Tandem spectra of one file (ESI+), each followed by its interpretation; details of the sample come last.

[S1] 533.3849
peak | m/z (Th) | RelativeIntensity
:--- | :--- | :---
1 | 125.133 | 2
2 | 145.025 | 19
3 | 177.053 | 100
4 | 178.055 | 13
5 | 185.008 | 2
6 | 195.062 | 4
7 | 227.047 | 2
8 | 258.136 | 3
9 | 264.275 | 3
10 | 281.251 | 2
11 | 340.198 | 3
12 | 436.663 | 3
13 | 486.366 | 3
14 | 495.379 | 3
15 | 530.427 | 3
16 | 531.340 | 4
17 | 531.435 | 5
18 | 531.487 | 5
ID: Tentatively COc1cc(C=CC(=O)OCCCCCCCCCCCCCCCCCCCCCC(=O)O)ccc1O or a related isomer (C32H52O6, [M+H]+). Retention 694 s.
Peak assignments: 177.053 = C10H9O3+; 145.025 = C9H5O2+
Candidates for C32H52O6 [M+H]+, with the chance of each: COc1cc(C=CC(=O)OCCCCCCCCCCCCCCCCCCCCCC(=O)O)ccc1O 0.63; something else 0.37

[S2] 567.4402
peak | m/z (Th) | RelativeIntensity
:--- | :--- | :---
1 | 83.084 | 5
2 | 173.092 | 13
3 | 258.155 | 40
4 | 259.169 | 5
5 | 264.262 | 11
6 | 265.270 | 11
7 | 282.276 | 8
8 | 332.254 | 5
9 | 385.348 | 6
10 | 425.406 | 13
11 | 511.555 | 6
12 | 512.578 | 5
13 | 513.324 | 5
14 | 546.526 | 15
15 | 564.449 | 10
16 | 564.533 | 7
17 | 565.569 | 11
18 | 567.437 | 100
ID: Fragments with one fitting formula: 83.084 C6H11+. Formula: undetermined. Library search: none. Retention 840 s.

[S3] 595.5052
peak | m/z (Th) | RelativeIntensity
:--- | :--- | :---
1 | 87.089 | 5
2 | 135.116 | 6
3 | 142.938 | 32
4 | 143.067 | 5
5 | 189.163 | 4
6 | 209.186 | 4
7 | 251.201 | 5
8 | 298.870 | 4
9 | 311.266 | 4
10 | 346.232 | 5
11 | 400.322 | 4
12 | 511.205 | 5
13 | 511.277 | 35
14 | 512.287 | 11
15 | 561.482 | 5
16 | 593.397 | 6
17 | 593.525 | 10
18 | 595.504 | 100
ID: Fragments with one fitting formula: 135.116 C10H15+, 87.089 C4H11N2+. Formula: undetermined. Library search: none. Retention 785 s.

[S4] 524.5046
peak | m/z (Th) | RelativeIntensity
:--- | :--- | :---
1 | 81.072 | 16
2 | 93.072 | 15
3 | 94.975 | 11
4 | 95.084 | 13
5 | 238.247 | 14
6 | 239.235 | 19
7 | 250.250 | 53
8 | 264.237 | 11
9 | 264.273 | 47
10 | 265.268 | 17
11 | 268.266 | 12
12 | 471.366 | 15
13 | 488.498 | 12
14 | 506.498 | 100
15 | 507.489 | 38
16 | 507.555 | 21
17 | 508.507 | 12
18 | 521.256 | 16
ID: Best ion formula, uncertain: C33H66NO3+. Some main peaks are unassigned, so the spectrum may be mixed. Retention 808 s.

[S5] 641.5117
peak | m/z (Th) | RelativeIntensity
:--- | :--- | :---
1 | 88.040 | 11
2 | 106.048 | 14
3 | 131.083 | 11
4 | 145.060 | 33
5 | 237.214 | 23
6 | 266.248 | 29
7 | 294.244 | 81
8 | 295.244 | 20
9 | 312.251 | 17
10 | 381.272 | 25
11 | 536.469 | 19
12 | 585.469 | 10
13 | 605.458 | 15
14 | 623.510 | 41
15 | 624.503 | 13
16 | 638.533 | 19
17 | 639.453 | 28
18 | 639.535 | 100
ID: Best ion formula, uncertain: C36H69N2O7+. Retention 775 s.

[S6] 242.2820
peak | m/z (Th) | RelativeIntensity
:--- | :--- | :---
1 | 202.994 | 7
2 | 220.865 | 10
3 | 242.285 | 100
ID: Best ion formula, uncertain: C16H36N+. A better scan would help confirm this. Retention 847 s.

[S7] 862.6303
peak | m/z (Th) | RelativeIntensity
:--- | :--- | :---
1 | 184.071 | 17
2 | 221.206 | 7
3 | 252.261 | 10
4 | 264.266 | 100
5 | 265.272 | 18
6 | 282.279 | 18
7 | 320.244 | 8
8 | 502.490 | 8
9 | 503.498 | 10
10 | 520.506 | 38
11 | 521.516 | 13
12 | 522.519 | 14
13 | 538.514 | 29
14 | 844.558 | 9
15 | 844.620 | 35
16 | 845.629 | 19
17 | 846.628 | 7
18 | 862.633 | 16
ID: Likely the lipid Hex2Cer 34:1;O2 (C46H87NO13, [M+H]+). A better scan would help confirm this. Retention 725 s.
Peak assignments: 538.514 = C34H68NO3+; 522.519 = C34H68NO2+; 520.506 = C34H66NO2+; 502.490 = C34H64NO+; 320.244 = C16H34NO5+; 282.279 = C18H36NO+; 264.266 = C18H34N+

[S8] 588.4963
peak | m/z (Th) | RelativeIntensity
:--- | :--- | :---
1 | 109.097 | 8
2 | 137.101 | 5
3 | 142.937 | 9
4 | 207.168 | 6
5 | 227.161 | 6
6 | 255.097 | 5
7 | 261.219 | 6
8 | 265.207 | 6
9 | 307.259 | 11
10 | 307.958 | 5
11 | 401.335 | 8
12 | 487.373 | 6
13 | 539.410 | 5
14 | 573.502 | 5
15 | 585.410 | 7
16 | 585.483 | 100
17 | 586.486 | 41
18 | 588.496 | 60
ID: Best ion formula, uncertain: C35H67NNaO4+. This ion alone may not settle the call. Retention 802 s.

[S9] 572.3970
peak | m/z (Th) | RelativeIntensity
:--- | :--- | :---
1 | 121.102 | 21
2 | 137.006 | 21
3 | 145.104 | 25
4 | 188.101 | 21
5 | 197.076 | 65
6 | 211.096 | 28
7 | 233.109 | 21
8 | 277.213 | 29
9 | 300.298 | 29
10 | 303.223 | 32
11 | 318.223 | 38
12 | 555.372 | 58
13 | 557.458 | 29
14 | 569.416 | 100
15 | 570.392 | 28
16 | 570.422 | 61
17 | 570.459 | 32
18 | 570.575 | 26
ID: Best ion formula, uncertain: C34H54NO6+. A better scan would help confirm this. Retention 660 s.

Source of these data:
Sample origin: Mus musculus
Acquired on: maXis
Preparation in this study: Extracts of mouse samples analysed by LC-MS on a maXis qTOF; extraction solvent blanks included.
Genotype: wild type
Model: MUP-uPA
Project: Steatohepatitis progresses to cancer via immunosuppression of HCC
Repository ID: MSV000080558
